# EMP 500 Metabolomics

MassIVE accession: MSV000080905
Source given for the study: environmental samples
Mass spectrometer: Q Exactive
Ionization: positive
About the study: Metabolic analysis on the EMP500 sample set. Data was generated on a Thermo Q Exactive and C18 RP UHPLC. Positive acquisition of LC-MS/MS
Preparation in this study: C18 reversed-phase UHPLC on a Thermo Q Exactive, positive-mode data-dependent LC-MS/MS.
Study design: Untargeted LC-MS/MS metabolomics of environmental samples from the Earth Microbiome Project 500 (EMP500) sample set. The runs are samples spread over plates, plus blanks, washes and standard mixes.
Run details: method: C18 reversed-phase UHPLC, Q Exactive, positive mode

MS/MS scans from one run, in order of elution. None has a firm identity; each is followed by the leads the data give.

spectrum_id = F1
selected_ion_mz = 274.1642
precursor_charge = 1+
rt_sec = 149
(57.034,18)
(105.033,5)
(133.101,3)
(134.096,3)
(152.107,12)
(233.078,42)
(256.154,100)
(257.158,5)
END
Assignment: Tentative composition C13H24NO5+. This spectrum alone may not be enough to confirm it. Confidence 0.61.
Assigned peaks: 57.034 C3H5O+; 105.033 C7H5O+; 152.107 C9H14NO+; 256.154 C13H22NO4+

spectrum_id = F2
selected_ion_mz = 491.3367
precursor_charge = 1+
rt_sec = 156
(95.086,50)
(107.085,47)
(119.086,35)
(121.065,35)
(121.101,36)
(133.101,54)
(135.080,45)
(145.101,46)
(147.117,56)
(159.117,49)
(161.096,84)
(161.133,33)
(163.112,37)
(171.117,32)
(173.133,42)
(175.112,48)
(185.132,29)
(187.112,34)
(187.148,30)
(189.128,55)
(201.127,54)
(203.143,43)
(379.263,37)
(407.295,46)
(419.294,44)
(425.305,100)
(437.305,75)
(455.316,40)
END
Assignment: C29H47O6+; most likely C29H46O6 as [M+H]+. No structure assigned. Confidence 0.86.
Assigned peaks: 95.086 C7H11+; 107.085 C8H11+; 119.086 C9H11+; 121.065 C8H9O+; 121.101 C9H13+; 133.101 C10H13+; 135.080 C9H11O+; 145.101 C11H13+; 147.117 C11H15+; 159.117 C12H15+; 161.096 C11H13O+; 161.133 C12H17+; 163.112 C11H15O+; 171.117 C13H15+; 173.133 C13H17+; 175.112 C12H15O+; 185.132 C14H17+; 187.112 C13H15O+; 187.148 C14H19+; 189.128 C13H17O+; 201.127 C14H17O+; 203.143 C14H19O+; 379.263 C26H35O2+; 407.295 C28H39O2+; 419.294 C29H39O2+; 425.305 C28H41O3+; 437.305 C29H41O3+; 455.316 C29H43O4+

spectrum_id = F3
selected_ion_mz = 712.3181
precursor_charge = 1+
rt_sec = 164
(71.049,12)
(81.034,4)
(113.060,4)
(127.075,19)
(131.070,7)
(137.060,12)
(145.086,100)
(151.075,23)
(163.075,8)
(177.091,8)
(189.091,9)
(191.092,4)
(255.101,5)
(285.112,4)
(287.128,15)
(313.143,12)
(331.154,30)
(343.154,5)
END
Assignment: Tentative composition C34H50NO15+. Confidence 0.77.
Assigned peaks: 71.049 C4H7O+; 81.034 C5H5O+; 113.060 C6H9O2+; 127.075 C7H11O2+; 131.070 C6H11O3+; 137.060 C8H9O2+; 145.086 C7H13O3+; 151.075 C9H11O2+; 163.075 C10H11O2+; 177.091 C11H13O2+; 189.091 C12H13O2+; 191.092 C8H15O5+; 255.101 C16H15O3+; 285.112 C17H17O4+; 287.128 C17H19O4+; 313.143 C19H21O4+; 331.154 C19H23O5+; 343.154 C20H23O5+

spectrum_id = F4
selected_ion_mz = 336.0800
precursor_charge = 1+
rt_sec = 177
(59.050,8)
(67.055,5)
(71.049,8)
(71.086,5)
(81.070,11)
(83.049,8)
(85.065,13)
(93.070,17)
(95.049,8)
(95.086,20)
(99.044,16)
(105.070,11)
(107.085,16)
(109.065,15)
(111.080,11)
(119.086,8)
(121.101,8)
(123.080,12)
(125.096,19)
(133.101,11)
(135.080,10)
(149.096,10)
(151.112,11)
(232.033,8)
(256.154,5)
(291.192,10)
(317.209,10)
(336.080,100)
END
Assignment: By mass alone: 133.101 C10H13+, 125.096 C8H13O+, 121.101 C9H13+, 119.086 C9H11+, 111.080 C7H11O+, 109.065 C7H9O+, 107.085 C8H11+, 105.070 C8H9+, 99.044 C5H7O2+, 95.086 C7H11+, 95.049 C6H7O+, 93.070 C7H9+, 85.065 C5H9O+, 83.049 C5H7O+, 81.070 C6H9+, 71.086 C5H11+, 71.049 C4H7O+, 67.055 C5H7+, 59.050 C3H7O+. No confident formula. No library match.

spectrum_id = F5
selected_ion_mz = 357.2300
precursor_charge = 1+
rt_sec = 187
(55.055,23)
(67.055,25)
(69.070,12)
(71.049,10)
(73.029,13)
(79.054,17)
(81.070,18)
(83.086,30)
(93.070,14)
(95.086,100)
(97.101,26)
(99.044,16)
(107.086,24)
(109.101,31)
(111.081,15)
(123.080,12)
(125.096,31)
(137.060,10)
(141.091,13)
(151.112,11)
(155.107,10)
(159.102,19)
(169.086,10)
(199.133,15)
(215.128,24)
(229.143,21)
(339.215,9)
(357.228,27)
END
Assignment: By mass alone: 155.107 C9H15O2+, 151.112 C10H15O+, 141.091 C8H13O2+, 125.096 C8H13O+, 123.080 C8H11O+, 111.081 C7H11O+, 109.101 C8H13+, 107.086 C8H11+, 99.044 C5H7O2+, 97.101 C7H13+, 95.086 C7H11+, 93.070 C7H9+, 83.086 C6H11+, 81.070 C6H9+, 79.054 C6H7+, 73.029 C3H5O2+, 71.049 C4H7O+, 69.070 C5H9+, 67.055 C5H7+, 55.055 C4H7+. Formula candidates: C18H34N2O3P+ 0.19. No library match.

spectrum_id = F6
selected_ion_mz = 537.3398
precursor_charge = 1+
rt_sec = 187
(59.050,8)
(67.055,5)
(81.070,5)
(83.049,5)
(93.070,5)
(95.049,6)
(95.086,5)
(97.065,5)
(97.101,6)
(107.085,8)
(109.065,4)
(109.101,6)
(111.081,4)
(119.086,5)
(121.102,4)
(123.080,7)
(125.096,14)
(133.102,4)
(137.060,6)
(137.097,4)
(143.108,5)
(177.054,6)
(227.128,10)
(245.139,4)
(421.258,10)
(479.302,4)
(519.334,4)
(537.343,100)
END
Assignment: By mass alone: 137.097 C9H13O+, 133.102 C10H13+, 125.096 C8H13O+, 123.080 C8H11O+, 121.102 C9H13+, 119.086 C9H11+, 111.081 C7H11O+, 109.101 C8H13+, 109.065 C7H9O+, 107.085 C8H11+, 97.101 C7H13+, 97.065 C6H9O+, 95.086 C7H11+, 95.049 C6H7O+, 93.070 C7H9+, 83.049 C5H7O+, 81.070 C6H9+, 67.055 C5H7+, 59.050 C3H7O+. Formula candidates: C30H49O8+ 0.21. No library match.

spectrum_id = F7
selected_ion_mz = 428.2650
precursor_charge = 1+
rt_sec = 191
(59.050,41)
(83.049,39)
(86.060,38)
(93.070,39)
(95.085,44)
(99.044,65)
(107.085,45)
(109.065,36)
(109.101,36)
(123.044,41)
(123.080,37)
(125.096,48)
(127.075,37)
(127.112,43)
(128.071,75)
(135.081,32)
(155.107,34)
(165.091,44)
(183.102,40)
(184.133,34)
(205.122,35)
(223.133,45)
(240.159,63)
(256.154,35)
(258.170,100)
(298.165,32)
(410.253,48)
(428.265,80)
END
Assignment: Tentative composition C22H38NO7+. Confidence 0.60.
Assigned peaks: 59.050 C3H7O+; 83.049 C5H7O+; 93.070 C7H9+; 95.085 C7H11+; 99.044 C5H7O2+; 107.085 C8H11+; 109.065 C7H9O+; 109.101 C8H13+; 123.044 C7H7O2+; 123.080 C8H11O+; 125.096 C8H13O+; 127.075 C7H11O2+; 127.112 C8H15O+; 135.081 C9H11O+; 155.107 C9H15O2+; 165.091 C10H13O2+; 183.102 C10H15O3+; 184.133 C10H18NO2+; 205.122 C13H17O2+; 223.133 C13H19O3+; 240.159 C13H22NO3+; 256.154 C13H22NO4+; 258.170 C13H24NO4+; 298.165 C15H24NO5+; 410.253 C22H36NO6+; 428.265 precursor

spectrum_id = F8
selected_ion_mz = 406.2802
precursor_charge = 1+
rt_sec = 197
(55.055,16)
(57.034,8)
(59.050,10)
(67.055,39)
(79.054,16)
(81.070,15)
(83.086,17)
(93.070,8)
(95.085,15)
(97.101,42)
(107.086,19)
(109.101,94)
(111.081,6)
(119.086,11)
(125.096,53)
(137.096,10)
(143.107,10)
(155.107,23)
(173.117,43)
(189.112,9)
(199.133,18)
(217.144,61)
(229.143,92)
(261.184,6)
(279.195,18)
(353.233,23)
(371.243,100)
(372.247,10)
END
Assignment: Precursor loses H2O + NH3 to 371.243. Formula candidates: C20H40NO7+ 0.82. The first would be C20H36O7 as [M+NH4]+. Under C20H40NO7+: fragments: 371.243 C20H35O6+, 353.233 C20H33O5+, 279.195 C17H27O3+, 261.184 C17H25O2+, 229.143 C12H21O4+, 217.144 C11H21O4+, 199.133 C11H19O3+, 189.112 C9H17O4+, 173.117 C9H17O3+, 155.107 C9H15O2+, 143.107 C8H15O2+, 137.096 C9H13O+, 125.096 C8H13O+, 119.086 C9H11+, 111.081 C7H11O+, 109.101 C8H13+, 107.086 C8H11+, 97.101 C7H13+, 95.085 C7H11+, 93.070 C7H9+, 83.086 C6H11+, 81.070 C6H9+, 79.054 C6H7+, 67.055 C5H7+, 59.050 C3H7O+, 57.034 C3H5O+, 55.055 C4H7+. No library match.

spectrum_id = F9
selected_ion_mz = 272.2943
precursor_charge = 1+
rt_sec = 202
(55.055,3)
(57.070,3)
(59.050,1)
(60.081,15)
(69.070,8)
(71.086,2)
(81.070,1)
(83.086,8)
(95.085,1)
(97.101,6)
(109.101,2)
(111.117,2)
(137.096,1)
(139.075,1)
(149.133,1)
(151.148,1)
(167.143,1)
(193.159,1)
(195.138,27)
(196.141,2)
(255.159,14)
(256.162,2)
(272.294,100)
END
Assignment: Tentative composition C17H38NO+. This spectrum alone may not be enough to confirm it. Confidence 0.63.
Assigned peaks: 55.055 C4H7+; 57.070 C4H9+; 59.050 C3H7O+; 69.070 C5H9+; 71.086 C5H11+; 81.070 C6H9+; 83.086 C6H11+; 97.101 C7H13+; 109.101 C8H13+; 111.117 C8H15+; 272.294 precursor

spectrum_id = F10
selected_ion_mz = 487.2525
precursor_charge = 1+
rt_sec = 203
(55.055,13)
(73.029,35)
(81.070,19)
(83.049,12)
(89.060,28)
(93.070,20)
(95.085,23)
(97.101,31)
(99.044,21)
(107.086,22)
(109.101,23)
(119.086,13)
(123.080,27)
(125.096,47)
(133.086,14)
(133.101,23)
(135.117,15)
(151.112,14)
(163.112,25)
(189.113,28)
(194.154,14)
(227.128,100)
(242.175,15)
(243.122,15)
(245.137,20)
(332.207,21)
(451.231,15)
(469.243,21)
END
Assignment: Precursor loses H2O to 469.243, 2 H2O to 451.231. Formula candidates: C24H39O10+ 0.84; C23H36N4NaO6+ 0.08. Under C24H39O10+: main product ions: 469.243 C24H37O9+, 451.231 C24H35O8+, 245.137 C12H21O5+, 243.122 C12H19O5+, 227.128 C12H19O4+, 189.113 C9H17O4+, 163.112 C11H15O+, 151.112 C10H15O+, 135.117 C10H15+, 133.101 C10H13+, 133.086 C6H13O3+, 125.096 C8H13O+, 123.080 C8H11O+, 119.086 C9H11+, 109.101 C8H13+, 107.086 C8H11+, 99.044 C5H7O2+, 97.101 C7H13+, 95.085 C7H11+, 93.070 C7H9+, 89.060 C4H9O2+, 83.049 C5H7O+, 81.070 C6H9+, 73.029 C3H5O2+, 55.055 C4H7+. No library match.

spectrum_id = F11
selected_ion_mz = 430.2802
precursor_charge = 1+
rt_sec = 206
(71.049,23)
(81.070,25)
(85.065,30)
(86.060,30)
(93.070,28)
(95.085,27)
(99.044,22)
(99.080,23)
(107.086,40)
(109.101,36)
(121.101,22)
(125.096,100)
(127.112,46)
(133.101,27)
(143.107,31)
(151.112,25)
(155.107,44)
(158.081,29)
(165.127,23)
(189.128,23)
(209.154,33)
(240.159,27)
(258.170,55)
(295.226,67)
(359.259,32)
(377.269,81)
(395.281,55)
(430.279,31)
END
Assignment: Tentative composition C22H40NO7+. Confidence 0.63.
Assigned peaks: 71.049 C4H7O+; 81.070 C6H9+; 85.065 C5H9O+; 86.060 C4H8NO+; 93.070 C7H9+; 95.085 C7H11+; 99.044 C5H7O2+; 99.080 C6H11O+; 107.086 C8H11+; 109.101 C8H13+; 121.101 C9H13+; 125.096 C8H13O+; 127.112 C8H15O+; 133.101 C10H13+; 143.107 C8H15O2+; 151.112 C10H15O+; 155.107 C9H15O2+; 158.081 C7H12NO3+; 165.127 C11H17O+; 189.128 C13H17O+; 209.154 C13H21O2+; 240.159 C13H22NO3+; 258.170 C13H24NO4+; 295.226 C18H31O3+; 430.279 precursor

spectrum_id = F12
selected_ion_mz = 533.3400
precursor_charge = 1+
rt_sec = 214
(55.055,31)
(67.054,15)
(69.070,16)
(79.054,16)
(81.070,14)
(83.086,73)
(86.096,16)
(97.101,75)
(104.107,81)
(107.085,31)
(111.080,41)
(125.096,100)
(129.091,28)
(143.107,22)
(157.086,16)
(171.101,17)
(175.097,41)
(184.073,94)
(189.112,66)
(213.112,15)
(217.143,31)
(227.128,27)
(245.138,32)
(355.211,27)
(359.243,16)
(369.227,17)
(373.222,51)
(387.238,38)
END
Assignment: By mass alone: 171.101 C9H15O3+, 157.086 C8H13O3+, 143.107 C8H15O2+, 129.091 C7H13O2+, 125.096 C8H13O+, 111.080 C7H11O+, 107.085 C8H11+, 104.107 C5H14NO+, 97.101 C7H13+, 86.096 C5H12N+, 83.086 C6H11+, 81.070 C6H9+, 79.054 C6H7+, 69.070 C5H9+, 67.054 C5H7+, 55.055 C4H7+. No confident formula. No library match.

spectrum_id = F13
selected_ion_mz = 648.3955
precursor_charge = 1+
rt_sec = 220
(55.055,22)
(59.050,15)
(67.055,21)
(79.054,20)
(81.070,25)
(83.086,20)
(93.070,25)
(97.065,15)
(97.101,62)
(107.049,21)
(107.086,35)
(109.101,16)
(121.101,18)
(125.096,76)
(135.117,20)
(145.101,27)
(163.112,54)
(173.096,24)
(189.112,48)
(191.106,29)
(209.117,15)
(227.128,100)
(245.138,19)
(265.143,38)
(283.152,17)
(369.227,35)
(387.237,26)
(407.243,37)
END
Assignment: C32H58NO12+; most likely C32H54O12 as [M+NH4]+. No structure assigned. Confidence 0.88.
Assigned peaks: 55.055 C4H7+; 59.050 C3H7O+; 67.055 C5H7+; 79.054 C6H7+; 81.070 C6H9+; 83.086 C6H11+; 93.070 C7H9+; 97.065 C6H9O+; 97.101 C7H13+; 107.049 C7H7O+; 107.086 C8H11+; 109.101 C8H13+; 121.101 C9H13+; 125.096 C8H13O+; 135.117 C10H15+; 145.101 C11H13+; 163.112 C11H15O+; 173.096 C12H13O+; 189.112 C9H17O4+; 191.106 C12H15O2+; 209.117 C12H17O3+; 227.128 C12H19O4+; 245.138 C12H21O5+; 265.143 C15H21O4+; 369.227 C20H33O6+; 387.237 C20H35O7+

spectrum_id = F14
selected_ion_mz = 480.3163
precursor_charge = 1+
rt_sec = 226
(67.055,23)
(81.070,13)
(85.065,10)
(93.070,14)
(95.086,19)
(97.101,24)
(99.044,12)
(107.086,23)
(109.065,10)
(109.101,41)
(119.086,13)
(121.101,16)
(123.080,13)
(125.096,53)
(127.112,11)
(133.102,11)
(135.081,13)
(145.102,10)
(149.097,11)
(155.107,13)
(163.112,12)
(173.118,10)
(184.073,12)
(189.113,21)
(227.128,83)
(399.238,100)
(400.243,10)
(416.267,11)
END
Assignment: C23H46NO9+; most likely C23H42O9 as [M+NH4]+. No structure assigned. Confidence 0.90.
Assigned peaks: 67.055 C5H7+; 81.070 C6H9+; 85.065 C5H9O+; 93.070 C7H9+; 95.086 C7H11+; 97.101 C7H13+; 99.044 C5H7O2+; 107.086 C8H11+; 109.065 C7H9O+; 109.101 C8H13+; 119.086 C9H11+; 121.101 C9H13+; 123.080 C8H11O+; 125.096 C8H13O+; 127.112 C8H15O+; 133.102 C10H13+; 135.081 C9H11O+; 145.102 C11H13+; 149.097 C10H13O+; 155.107 C9H15O2+; 163.112 C11H15O+; 173.118 C9H17O3+; 184.073 C9H12O4+•; 189.113 C9H17O4+; 227.128 C12H19O4+; 399.238 C21H35O7+

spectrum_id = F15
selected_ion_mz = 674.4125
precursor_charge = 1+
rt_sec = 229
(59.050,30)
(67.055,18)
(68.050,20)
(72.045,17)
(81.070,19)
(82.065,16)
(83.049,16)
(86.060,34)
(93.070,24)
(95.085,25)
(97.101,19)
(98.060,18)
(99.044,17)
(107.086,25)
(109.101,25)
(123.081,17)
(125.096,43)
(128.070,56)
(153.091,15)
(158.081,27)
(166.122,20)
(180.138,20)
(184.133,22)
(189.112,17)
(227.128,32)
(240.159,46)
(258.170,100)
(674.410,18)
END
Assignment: By mass alone: 158.081 C7H12NO3+, 128.070 C6H10NO2+, 125.096 C8H13O+, 123.081 C8H11O+, 109.101 C8H13+, 107.086 C8H11+, 99.044 C5H7O2+, 98.060 C5H8NO+, 97.101 C7H13+, 95.085 C7H11+, 93.070 C7H9+, 86.060 C4H8NO+, 83.049 C5H7O+, 82.065 C5H8N+, 81.070 C6H9+, 72.045 C3H6NO+, 68.050 C4H6N+, 67.055 C5H7+, 59.050 C3H7O+. Formula candidates: C34H60NO12+ 0.18. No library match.

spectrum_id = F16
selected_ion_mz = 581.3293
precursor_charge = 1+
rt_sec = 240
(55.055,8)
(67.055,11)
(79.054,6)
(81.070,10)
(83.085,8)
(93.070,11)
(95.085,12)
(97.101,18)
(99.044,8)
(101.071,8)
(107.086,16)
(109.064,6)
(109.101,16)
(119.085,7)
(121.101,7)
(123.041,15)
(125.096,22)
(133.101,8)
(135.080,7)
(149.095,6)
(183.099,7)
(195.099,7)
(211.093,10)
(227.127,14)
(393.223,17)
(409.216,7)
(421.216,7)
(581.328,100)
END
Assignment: By mass alone: 133.101 C10H13+, 125.096 C8H13O+, 121.101 C9H13+, 119.085 C9H11+, 109.101 C8H13+, 107.086 C8H11+, 101.071 C4H9N2O+, 97.101 C7H13+, 95.085 C7H11+, 93.070 C7H9+, 83.085 C6H11+, 81.070 C6H9+, 79.054 C6H7+, 67.055 C5H7+, 55.055 C4H7+. Formula candidates: C27H45N6O8+ 0.16. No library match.

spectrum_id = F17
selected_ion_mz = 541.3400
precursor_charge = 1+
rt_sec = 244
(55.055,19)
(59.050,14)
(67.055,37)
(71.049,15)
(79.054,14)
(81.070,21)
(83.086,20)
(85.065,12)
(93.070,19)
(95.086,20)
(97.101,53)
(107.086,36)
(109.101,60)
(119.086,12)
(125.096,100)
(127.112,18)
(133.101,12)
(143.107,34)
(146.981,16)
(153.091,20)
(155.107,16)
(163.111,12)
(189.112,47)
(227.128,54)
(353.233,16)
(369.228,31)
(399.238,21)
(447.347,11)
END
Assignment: By mass alone: 155.107 C9H15O2+, 143.107 C8H15O2+, 133.101 C10H13+, 127.112 C8H15O+, 125.096 C8H13O+, 119.086 C9H11+, 109.101 C8H13+, 107.086 C8H11+, 97.101 C7H13+, 95.086 C7H11+, 93.070 C7H9+, 85.065 C5H9O+, 83.086 C6H11+, 81.070 C6H9+, 79.054 C6H7+, 71.049 C4H7O+, 67.055 C5H7+, 59.050 C3H7O+, 55.055 C4H7+. No confident formula. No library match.

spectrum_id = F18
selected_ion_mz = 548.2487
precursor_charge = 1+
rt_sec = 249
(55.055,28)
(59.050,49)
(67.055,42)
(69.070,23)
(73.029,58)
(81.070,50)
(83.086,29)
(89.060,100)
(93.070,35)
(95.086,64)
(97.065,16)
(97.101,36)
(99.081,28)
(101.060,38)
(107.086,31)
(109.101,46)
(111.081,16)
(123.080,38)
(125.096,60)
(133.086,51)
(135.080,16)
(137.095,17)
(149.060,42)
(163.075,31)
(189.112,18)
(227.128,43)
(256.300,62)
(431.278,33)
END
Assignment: Formula candidates: C28H38NO10+ 0.78. The first would be C28H34O10 as [M+NH4]+. Under C28H38NO10+: main product ions: 227.128 C12H19O4+, 189.112 C9H17O4+, 163.075 C10H11O2+, 149.060 C9H9O2+, 137.095 C9H13O+, 135.080 C9H11O+, 133.086 C6H13O3+, 125.096 C8H13O+, 123.080 C8H11O+, 111.081 C7H11O+, 109.101 C8H13+, 107.086 C8H11+, 101.060 C5H9O2+, 99.081 C6H11O+, 97.101 C7H13+, 97.065 C6H9O+, 95.086 C7H11+, 93.070 C7H9+, 89.060 C4H9O2+, 83.086 C6H11+, 81.070 C6H9+, 73.029 C3H5O2+, 69.070 C5H9+, 67.055 C5H7+, 59.050 C3H7O+, 55.055 C4H7+. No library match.

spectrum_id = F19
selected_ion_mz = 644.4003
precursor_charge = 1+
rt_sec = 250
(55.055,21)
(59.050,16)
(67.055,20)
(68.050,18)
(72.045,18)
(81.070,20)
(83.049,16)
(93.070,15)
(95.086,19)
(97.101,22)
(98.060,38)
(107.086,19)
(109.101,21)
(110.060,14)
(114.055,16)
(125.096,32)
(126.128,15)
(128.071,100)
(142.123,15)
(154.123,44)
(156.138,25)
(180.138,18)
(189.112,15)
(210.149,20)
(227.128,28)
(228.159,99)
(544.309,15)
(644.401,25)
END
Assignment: Formula candidates: C33H58NO11+ 0.63. Under C33H58NO11+: assigned ions: 544.309 C27H46NO10+, 228.159 C12H22NO3+, 227.128 C12H19O4+, 210.149 C12H20NO2+, 189.112 C9H17O4+, 180.138 C11H18NO+, 156.138 C9H18NO+, 154.123 C9H16NO+, 125.096 C8H13O+, 109.101 C8H13+, 107.086 C8H11+, 97.101 C7H13+, 95.086 C7H11+, 93.070 C7H9+, 83.049 C5H7O+, 81.070 C6H9+, 67.055 C5H7+, 59.050 C3H7O+, 55.055 C4H7+. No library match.
